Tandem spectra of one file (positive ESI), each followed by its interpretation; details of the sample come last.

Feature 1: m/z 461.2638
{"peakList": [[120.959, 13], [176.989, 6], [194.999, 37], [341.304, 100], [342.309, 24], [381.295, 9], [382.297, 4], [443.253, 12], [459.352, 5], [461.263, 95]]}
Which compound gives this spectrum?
The ion is C21H43NaO7P+. RT 8.5 min.

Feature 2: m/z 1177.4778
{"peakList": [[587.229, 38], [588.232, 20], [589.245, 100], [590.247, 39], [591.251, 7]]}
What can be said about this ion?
Ion formula probably C70H65N8O10+. Another ion of the same compound would help confirm this. Some main peaks are unassigned, so the spectrum may be mixed. RT 8.7 min.

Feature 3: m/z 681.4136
{"peakList": [[109.093, 2], [145.096, 1], [184.069, 2], [311.163, 1], [357.216, 1], [375.229, 1, "C24H32NaO2+"], [435.254, 1, "C28H35O4+"], [449.281, 2, "C31H38NaO+"], [450.283, 1], [467.294, 3], [468.298, 2, "C31H41NaO2+•"], [509.303, 2], [510.306, 1], [511.294, 1], [527.315, 14], [528.316, 5], [529.326, 2], [589.351, 3], [590.356, 1], [603.382, 9], [604.385, 5], [605.390, 1], [621.393, 9], [622.397, 5, "C40H55NaO4+•"], [623.397, 1], [663.401, 4, "C42H56NaO5+ (H2O lost)"], [664.404, 2], [681.413, 100, "C42H58NaO6+ precursor"]]}
Which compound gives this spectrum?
Likely Fucoxanthin, CC(=O)OC1CC(C)(C)C(=C=CC(C)=CC=CC(C)=CC=CC=C(C)C=CC=C(C)C(=O)CC23OC2(C)CC(O)CC3(C)C)C(C)(O)C1 (C42H58O6, [M+Na]+). Confidence 0.79. RT 8.4 min.
Chance of each structure for C42H58O6 [M+Na]+: Fucoxanthin, CC(=O)OC1CC(C)(C)C(=C=CC(C)=CC=CC(C)=CC=CC=C(C)C=CC=C(C)C(=O)CC23OC2(C)CC(O)CC3(C)C)C(C)(O)C1 (79%); CC(=O)OC1CC(C)(C)C2(C=CC(C)=CC=CC(C)=CC=CC=C(C)C=CC=C(C)C(=O)CC34OC3(C)CC(O)CC4(C)C)OC2(C)C1 (3%); other (18%)

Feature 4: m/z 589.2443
{"peakList": [[455.224, 5], [482.210, 5], [483.218, 15], [484.223, 11, "C29H30N3O4+ (C6H3NO lost)"], [485.233, 14], [486.238, 8], [511.213, 15, "C33H27N4O2+ (C2H6O3 lost)"], [512.217, 5], [513.228, 14, "C33H29N4O2+ (C2H4O3 lost)"], [514.232, 6], [527.208, 10, "C33H27N4O3+ (C2H6O2 lost)"], [528.214, 4], [529.223, 11, "C33H29N4O3+ (C2H4O2 lost)"], [530.228, 4], [543.239, 13, "C34H31N4O3+ (CH2O2 lost)"], [544.245, 6], [545.255, 13, "C34H33N4O3+ (CO2 lost)"], [546.259, 6], [587.229, 94], [589.244, 100, "C35H33N4O5+ precursor"]]}
Annotation?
Ion formula probably C35H33N4O5+. Confidence 0.58. RT 8.7 min.
Chance of each structure for C35H32N4O5 [M+H]+: C=Cc1c(C)c2cc3nc(c4c5[nH]c(cc6nc(cc1[nH]2)C(C)=C6CC)c(C)c5C(=O)C4C(=O)OC)C(C=CC(=O)O)=C3C (47%); other (53%)

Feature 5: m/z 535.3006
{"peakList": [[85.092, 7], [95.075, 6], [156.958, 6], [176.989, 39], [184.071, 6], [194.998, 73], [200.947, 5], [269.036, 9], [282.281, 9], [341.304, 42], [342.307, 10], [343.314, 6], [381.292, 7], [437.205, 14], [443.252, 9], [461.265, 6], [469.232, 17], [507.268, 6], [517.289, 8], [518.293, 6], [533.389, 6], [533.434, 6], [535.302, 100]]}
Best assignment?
The ion is C24H49NaO9P+. RT 8.7 min.

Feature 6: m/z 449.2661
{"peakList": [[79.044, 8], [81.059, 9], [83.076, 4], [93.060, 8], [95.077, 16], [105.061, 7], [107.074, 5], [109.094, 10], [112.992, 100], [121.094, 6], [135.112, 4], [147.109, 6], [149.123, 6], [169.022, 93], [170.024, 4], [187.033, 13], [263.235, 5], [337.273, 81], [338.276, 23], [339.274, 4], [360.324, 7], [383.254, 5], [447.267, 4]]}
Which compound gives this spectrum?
Ion formula probably C22H42O7P+. Some main peaks are unassigned, so the spectrum may be mixed. RT 7.9 min.

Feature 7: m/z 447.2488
{"peakList": [[95.077, 3], [134.976, 33], [176.988, 3], [209.016, 15], [313.273, 65, "C19H37O3+ (CH4NaO4P lost)"], [314.277, 16], [353.266, 12, "C19H38NaO4+ (CH3O3P lost)"], [415.221, 3, "C19H37NaO6P+ (CH4O lost)"], [429.238, 5, "C20H39NaO6P+ (H2O lost)"], [447.248, 100, "C20H41NaO7P+ precursor"]]}
Identity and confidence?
Tentatively CCCCCCCCCCCCCCCC(=O)OCC(O)COP(=O)(O)OC or a related isomer (C20H41O7P, [M+Na]+). Confidence 0.54. RT 8.3 min.
Chance of each structure for C20H41O7P [M+Na]+: CCCCCCCCCCCCCCCC(=O)OCC(O)COP(=O)(O)OC (54%); CCCCCCCCCCCCCCCC(=O)OC(CO)COP(=O)(O)OC (in silico) (3%); other (43%)

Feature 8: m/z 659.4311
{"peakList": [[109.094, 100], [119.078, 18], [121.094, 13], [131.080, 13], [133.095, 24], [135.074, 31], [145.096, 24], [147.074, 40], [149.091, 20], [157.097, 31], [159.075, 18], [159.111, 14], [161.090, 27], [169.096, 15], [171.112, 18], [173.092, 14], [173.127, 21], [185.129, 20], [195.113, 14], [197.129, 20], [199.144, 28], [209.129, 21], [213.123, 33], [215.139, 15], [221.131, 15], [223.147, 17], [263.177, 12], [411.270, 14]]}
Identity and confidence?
Ion formula probably C42H59O6+. A better scan would help confirm this. Some main peaks are unassigned, so the spectrum may be mixed. RT 8.4 min.

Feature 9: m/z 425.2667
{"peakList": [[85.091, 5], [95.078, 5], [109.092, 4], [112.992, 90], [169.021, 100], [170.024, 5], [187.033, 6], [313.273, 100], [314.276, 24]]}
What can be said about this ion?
Ion formula probably C20H42O7P+. RT 8.4 min.

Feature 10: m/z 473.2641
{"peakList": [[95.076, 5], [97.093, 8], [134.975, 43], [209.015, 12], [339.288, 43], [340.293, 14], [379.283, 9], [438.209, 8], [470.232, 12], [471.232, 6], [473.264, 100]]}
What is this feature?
Ion formula probably C22H43NaO7P+. RT 8.7 min.

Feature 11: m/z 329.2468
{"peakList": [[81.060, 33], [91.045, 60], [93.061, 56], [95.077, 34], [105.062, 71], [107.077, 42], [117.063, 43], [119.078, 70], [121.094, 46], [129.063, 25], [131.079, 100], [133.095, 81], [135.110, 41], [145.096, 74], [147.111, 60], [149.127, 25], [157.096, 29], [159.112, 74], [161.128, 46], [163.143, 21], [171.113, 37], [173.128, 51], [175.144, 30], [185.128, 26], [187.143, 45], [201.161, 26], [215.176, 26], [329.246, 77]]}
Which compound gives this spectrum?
Ion formula probably C22H33O2+. A better scan would help confirm this. Some main peaks are unassigned, so the spectrum may be mixed. RT 8.0 min.

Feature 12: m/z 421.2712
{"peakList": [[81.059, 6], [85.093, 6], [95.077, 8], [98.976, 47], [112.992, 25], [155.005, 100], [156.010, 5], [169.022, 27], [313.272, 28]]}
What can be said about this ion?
Ion formula probably C21H42O6P+. A better scan would help confirm this. RT 8.5 min.

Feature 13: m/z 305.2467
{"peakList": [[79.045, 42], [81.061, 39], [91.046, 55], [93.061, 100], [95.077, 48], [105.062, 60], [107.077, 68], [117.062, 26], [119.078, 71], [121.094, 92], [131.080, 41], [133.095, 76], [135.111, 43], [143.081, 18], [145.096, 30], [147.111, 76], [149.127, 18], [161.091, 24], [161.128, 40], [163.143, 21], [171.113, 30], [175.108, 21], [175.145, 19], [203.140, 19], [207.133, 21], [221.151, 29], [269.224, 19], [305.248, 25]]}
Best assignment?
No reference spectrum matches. Formula: undetermined. RT 8.1 min.

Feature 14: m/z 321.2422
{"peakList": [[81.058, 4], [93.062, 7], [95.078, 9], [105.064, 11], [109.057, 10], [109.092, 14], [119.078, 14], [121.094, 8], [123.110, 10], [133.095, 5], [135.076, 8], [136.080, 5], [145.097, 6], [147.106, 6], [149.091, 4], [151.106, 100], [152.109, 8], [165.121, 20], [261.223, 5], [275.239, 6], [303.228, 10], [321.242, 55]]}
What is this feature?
The ion is C20H33O3+. A better scan would help confirm this. Some main peaks are unassigned, so the spectrum may be mixed. RT 8.0 min.

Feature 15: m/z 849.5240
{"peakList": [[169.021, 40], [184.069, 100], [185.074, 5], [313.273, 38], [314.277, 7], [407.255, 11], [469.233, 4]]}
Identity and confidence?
Ion formula probably C40H83O14P2+. Another ion of the same compound would help confirm this. RT 8.4 min.

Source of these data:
Source: Kyphosus vaigiensis
Acquired on: maXis
Preparation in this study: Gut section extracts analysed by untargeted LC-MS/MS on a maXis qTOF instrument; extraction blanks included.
Run details: material: gut (foregut or midgut); setting: farmed; treatment: Sargassum diet
Project: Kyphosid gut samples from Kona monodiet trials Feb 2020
Keywords: fish, seaweed, digestion, metabolomics
